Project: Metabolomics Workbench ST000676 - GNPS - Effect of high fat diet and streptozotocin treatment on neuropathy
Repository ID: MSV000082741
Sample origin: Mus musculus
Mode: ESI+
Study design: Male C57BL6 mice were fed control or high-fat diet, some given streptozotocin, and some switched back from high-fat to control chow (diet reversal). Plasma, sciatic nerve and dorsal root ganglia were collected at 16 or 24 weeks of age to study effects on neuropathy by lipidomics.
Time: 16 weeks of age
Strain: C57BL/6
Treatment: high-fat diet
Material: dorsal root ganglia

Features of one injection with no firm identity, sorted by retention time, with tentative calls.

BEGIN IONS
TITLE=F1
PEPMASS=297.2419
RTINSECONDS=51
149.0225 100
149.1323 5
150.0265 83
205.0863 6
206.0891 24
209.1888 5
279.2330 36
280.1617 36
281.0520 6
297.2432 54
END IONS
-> Ion formula C18H33O3+; adduct and structure open. Another ion of the same compound would help confirm this.

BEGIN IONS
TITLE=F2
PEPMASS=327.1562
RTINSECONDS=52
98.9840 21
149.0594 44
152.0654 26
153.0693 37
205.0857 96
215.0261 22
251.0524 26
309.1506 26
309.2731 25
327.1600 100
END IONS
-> Tentative composition C18H24NaO4+. Estimated probability 0.56.

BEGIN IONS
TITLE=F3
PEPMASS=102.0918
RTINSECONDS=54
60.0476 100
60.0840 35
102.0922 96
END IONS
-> Tentative composition C5H12NO+.

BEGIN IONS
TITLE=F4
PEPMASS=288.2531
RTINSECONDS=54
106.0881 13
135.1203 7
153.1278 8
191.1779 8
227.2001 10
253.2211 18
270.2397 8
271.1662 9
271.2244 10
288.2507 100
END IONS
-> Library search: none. No confident formula.

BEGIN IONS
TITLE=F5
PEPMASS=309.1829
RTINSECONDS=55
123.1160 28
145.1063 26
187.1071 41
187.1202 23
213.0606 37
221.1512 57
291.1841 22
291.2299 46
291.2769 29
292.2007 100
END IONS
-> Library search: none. No confident formula. By mass alone: 123.1160 C9H15+.

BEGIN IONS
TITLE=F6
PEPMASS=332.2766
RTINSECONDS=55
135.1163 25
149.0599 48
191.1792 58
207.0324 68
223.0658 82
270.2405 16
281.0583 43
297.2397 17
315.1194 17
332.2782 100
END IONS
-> Reads as metal adduct ion. Estimated probability 0.95.

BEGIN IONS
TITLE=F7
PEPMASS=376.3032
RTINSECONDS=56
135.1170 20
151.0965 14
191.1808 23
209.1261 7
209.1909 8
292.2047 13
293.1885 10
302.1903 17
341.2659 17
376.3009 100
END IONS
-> Tentative composition C20H42NO5+. A better scan would help confirm this.

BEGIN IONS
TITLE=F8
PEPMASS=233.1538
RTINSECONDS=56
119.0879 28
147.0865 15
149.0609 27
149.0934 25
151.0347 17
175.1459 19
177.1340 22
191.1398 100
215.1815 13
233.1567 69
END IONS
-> Ion formula C15H21O2+; adduct and structure open. A better scan would help confirm this.

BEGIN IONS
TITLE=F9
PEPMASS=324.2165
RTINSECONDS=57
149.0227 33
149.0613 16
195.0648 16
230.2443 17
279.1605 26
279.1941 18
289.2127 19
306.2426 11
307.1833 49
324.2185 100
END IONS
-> Tentative composition C18H30NO4+. A better scan would help confirm this.

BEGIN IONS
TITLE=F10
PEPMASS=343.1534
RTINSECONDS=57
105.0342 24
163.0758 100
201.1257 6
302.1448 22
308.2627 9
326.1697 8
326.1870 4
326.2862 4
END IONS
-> [M+H]+ of C20H22O5; probably Di(propylene glycol) dibenzoate, CC(COCC(C)OC(=O)c1ccccc1)OC(=O)c1ccccc1 or a near isomer. A better scan would help confirm this. Estimated probability 0.70.
Possible structures for C20H22O5 [M+H]+ (probability): 0.43 Di(propylene glycol) dibenzoate, CC(COCC(C)OC(=O)c1ccccc1)OC(=O)c1ccccc1; 0.05 3-(3-benzoyloxypropoxy)propyl benzoate, O=C(OCCCOCCCOC(=O)c1ccccc1)c1ccccc1; 0.03 2-(2-benzoyloxypropoxy)propyl benzoate, CC(COC(=O)c1ccccc1)OCC(C)OC(=O)c1ccccc1; 0.49 none of these

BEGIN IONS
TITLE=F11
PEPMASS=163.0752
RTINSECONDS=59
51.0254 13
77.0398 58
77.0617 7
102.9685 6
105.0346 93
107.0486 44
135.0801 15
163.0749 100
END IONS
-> Ion formula C10H11O2+; adduct and structure open. A better scan would help confirm this.

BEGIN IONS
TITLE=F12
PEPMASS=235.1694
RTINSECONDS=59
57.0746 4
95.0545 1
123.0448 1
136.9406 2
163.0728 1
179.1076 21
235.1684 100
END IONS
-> Main product ions: 179.1076 C11H15O2+, 123.0448 C7H7O2+. Tentatively 3,5-Ditert-butyl-4-hydroxybenzaldehyde, CC(C)(C)c1cc(C=O)cc(C(C)(C)C)c1O or a related isomer (C15H22O2, [M+H]+). Estimated probability 0.57.
Possible structures for C15H22O2 [M+H]+ (probability): 0.43 3,5-Ditert-butyl-4-hydroxybenzaldehyde, CC(C)(C)c1cc(C=O)cc(C(C)(C)C)c1O; 0.06 3,5-Di-tert-butylsalicylaldehyde, CC(C)(C)c1cc(C=O)c(O)c(C(C)(C)C)c1; 0.51 none of these

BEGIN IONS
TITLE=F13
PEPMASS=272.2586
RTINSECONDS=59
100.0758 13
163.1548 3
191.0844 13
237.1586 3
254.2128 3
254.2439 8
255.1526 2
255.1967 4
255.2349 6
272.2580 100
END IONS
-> Ion formula C16H34NO2+; adduct and structure open.

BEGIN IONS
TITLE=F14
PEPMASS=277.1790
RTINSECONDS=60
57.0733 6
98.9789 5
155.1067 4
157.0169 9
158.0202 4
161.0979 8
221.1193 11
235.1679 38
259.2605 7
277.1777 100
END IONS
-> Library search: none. Tentative formulas, best first: C17H25O3+ (26% of fragment height).

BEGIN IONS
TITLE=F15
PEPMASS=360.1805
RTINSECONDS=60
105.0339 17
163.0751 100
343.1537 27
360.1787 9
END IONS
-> Tentatively Di(propylene glycol) dibenzoate, CC(COCC(C)OC(=O)c1ccccc1)OC(=O)c1ccccc1 or a related isomer (C20H22O5, [M+NH4]+). Estimated probability 0.58.
Possible structures for C20H22O5 [M+NH4]+ (probability): 0.40 Di(propylene glycol) dibenzoate, CC(COCC(C)OC(=O)c1ccccc1)OC(=O)c1ccccc1; 0.08 3-(3-benzoyloxypropoxy)propyl benzoate, O=C(OCCCOCCCOC(=O)c1ccccc1)c1ccccc1; 0.04 2-(2-benzoyloxypropoxy)propyl benzoate, CC(COC(=O)c1ccccc1)OCC(C)OC(=O)c1ccccc1; 0.03 2-(1-benzoyloxypropan-2-yloxy)propyl benzoate, CC(COC(=O)c1ccccc1)OC(C)COC(=O)c1ccccc1; 0.45 none of these
